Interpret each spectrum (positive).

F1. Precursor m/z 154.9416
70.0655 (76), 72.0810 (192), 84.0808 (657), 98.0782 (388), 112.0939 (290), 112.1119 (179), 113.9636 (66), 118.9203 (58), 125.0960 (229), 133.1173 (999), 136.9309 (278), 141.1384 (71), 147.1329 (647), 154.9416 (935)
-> Neutral losses: H2O to 136.9309. Observed at 423 s.

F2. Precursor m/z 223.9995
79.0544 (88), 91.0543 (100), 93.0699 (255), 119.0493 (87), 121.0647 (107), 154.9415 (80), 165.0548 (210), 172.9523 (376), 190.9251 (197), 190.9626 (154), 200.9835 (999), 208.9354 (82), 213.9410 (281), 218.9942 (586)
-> No annotation. Observed at 422 s.

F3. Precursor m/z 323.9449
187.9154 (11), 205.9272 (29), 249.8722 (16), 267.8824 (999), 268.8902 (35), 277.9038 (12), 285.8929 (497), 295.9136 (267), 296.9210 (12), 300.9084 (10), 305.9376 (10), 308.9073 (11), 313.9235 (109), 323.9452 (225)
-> Likely inorganic or metal-containing ion. Observed at 422 s.

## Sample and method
Source: Solanum lycopersicum
Instrument: Q Exactive
Run details: extract: methanol-water (1:1); material: Seedling; time: 1 days post planting; method: Scherzo column, positive ESI, Q Exactive
Data set: Tomato Endophyte Positive Mode
MassIVE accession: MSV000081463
